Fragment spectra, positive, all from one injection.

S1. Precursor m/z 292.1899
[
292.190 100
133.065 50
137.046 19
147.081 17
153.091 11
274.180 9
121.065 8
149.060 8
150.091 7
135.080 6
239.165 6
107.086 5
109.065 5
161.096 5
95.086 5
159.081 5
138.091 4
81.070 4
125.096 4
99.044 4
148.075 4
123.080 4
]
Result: Likely formula C17H25NO3 ([M+H]+, ion C17H26NO3+). tR 2.2 min.
Peaks:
81.070: C6H9+
95.086: C7H11+
99.044: C5H7O2+
107.086: C8H11+
109.065: C7H9O+
121.065: C8H9O+
123.080: C8H11O+
125.096: C8H13O+
133.065: C9H9O+
135.080: C9H11O+
138.091: C8H12NO+
147.081: C10H11O+
148.075: C9H10NO+
149.060: C9H9O2+
150.091: C9H12NO+
153.091: C9H13O2+
159.081: C11H11O+
161.096: C11H13O+
239.165: C14H23O3+ loss of C3H3N
274.180: C17H24NO2+ loss of H2O
292.190: precursor

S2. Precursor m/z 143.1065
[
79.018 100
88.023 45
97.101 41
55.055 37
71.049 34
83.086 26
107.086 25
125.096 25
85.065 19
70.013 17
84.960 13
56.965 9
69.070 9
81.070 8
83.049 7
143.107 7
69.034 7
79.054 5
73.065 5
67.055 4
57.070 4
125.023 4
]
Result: Likely formula C8H14O2 ([M+H]+, ion C8H15O2+). tR 2.5 min.
Peaks:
55.055: C4H7+ loss of C4H8O2
57.070: C4H9+ loss of C4H6O2
67.055: C5H7+ loss of C3H8O2
69.034: C4H5O+ loss of C4H10O
69.070: C5H9+ loss of C3H6O2
71.049: C4H7O+ loss of C4H8O
73.065: C4H9O+ loss of C4H6O
79.054: C6H7+ loss of C2H8O2
81.070: C6H9+ loss of C2H6O2
83.049: C5H7O+ loss of C3H8O
83.086: C6H11+ loss of C2H4O2
85.065: C5H9O+ loss of C3H6O
97.101: C7H13+ loss of CH2O2
107.086: C8H11+ loss of 2 H2O
125.096: C8H13O+ loss of H2O
143.107: precursor

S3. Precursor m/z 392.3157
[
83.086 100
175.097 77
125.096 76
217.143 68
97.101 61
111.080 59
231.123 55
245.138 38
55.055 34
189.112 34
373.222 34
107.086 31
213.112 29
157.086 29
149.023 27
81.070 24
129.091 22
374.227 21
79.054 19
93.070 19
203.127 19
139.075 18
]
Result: Ion formula probably C24H42NO3+. tR 2.9 min.
Peaks:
55.055: C4H7+
79.054: C6H7+
81.070: C6H9+
83.086: C6H11+
93.070: C7H9+
97.101: C7H13+
107.086: C8H11+
111.080: C7H11O+
125.096: C8H13O+
129.091: C7H13O2+
139.075: C8H11O2+
149.023: C8H5O3+
157.086: C8H13O3+

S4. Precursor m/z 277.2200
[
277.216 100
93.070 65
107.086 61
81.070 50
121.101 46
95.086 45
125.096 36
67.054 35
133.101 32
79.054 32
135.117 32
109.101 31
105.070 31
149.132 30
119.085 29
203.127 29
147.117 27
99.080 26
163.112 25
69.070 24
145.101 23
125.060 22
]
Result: Fragments with one fitting formula: 69.070 C5H9+, 67.054 C5H7+. No confident formula. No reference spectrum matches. tR 3.1 min.

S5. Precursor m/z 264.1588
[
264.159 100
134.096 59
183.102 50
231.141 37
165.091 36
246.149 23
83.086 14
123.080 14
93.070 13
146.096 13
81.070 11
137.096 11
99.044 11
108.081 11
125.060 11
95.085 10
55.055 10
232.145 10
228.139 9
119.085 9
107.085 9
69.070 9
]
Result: Likely formula C15H21NO3 ([M+H]+, ion C15H22NO3+). tR 3.3 min.
Peaks:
55.055: C4H7+
69.070: C5H9+
81.070: C6H9+
83.086: C6H11+
93.070: C7H9+
95.085: C7H11+
99.044: C5H7O2+
107.085: C8H11+
108.081: C7H10N+
119.085: C9H11+
123.080: C8H11O+
125.060: C7H9O2+
134.096: C9H12N+
137.096: C9H13O+
146.096: C10H12N+
165.091: C10H13O2+ loss of C5H9NO
183.102: C10H15O3+ loss of C5H7N
228.139: C15H18NO+ loss of 2 H2O
246.149: C15H20NO2+ loss of H2O
264.159: precursor

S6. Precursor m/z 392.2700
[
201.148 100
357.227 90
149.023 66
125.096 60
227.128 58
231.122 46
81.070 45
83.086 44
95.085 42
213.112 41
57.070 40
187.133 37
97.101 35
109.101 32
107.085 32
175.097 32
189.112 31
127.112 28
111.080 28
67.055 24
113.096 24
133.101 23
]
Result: Fragments with one fitting formula: 133.101 C10H13+, 109.101 C8H13+, 107.085 C8H11+, 97.101 C7H13+, 95.085 C7H11+, 83.086 C6H11+, 81.070 C6H9+, 67.055 C5H7+, 57.070 C4H9+. No confident formula. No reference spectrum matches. tR 3.9 min.

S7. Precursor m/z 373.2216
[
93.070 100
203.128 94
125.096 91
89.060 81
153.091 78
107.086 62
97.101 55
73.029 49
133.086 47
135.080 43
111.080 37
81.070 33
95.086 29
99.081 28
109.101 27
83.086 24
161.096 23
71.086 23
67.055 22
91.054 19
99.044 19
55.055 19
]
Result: Ion formula probably C19H33O7+. tR 4.1 min.
Peaks:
55.055: C4H7+
67.055: C5H7+
71.086: C5H11+
73.029: C3H5O2+
81.070: C6H9+
83.086: C6H11+
89.060: C4H9O2+
91.054: C7H7+
93.070: C7H9+
95.086: C7H11+
97.101: C7H13+
99.044: C5H7O2+
99.081: C6H11O+
107.086: C8H11+
109.101: C8H13+
111.080: C7H11O+
125.096: C8H13O+
133.086: C6H13O3+
135.080: C9H11O+
153.091: C9H13O2+
161.096: C11H13O+
203.128: C10H19O4+

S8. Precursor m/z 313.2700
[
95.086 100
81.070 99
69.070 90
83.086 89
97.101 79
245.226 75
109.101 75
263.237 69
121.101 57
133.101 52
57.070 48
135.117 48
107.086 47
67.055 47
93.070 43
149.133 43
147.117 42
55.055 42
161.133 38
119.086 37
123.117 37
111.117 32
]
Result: Fragments with one fitting formula: 111.117 C8H15+, 109.101 C8H13+, 107.086 C8H11+, 97.101 C7H13+, 95.086 C7H11+, 93.070 C7H9+, 83.086 C6H11+, 81.070 C6H9+, 69.070 C5H9+, 67.055 C5H7+, 57.070 C4H9+, 55.055 C4H7+. No confident formula. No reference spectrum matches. tR 4.3 min.

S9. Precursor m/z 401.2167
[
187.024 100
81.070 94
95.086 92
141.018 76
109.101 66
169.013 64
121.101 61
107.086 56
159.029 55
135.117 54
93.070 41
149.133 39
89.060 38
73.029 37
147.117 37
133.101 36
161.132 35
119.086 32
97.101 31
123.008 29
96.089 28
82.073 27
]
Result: Likely formula C20H32O8 ([M+H]+, ion C20H33O8+). Class: Carboxylic acids and derivatives. tR 4.7 min.
Peaks:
73.029: C3H5O2+
81.070: C6H9+
89.060: C4H9O2+
93.070: C7H9+
95.086: C7H11+
97.101: C7H13+
107.086: C8H11+
109.101: C8H13+
119.086: C9H11+
121.101: C9H13+
133.101: C10H13+
135.117: C10H15+
141.018: C6H5O4+
147.117: C11H15+
149.133: C11H17+
159.029: C6H7O5+
161.132: C12H17+
169.013: C7H5O5+
187.024: C7H7O6+
Ranked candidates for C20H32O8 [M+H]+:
CC(C)(C)OC(=O)CC1(C(=O)OC(C)(C)C)OC(=O)CC1C(=O)OC(C)(C)C: 0.06
CCCCOC(=O)CC(C(=O)OCCCC)=C(CC(=O)O)C(=O)OCCCC (in silico): 0.05
other: 0.89

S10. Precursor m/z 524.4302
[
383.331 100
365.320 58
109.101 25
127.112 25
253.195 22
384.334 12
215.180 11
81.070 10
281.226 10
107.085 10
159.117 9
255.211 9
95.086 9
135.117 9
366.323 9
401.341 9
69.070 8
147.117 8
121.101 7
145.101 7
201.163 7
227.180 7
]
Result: Fragments with one fitting formula: 159.117 C12H15+, 147.117 C11H15+, 145.101 C11H13+, 135.117 C10H15+, 121.101 C9H13+, 109.101 C8H13+, 107.085 C8H11+, 95.086 C7H11+, 81.070 C6H9+, 69.070 C5H9+. No confident formula. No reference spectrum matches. tR 5.2 min.

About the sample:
Source given for the study: environmental samples
Instrument: Q Exactive
Preparation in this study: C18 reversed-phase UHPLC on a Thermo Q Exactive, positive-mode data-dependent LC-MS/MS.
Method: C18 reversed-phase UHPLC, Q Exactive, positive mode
Title: EMP 500 Metabolomics
Accession: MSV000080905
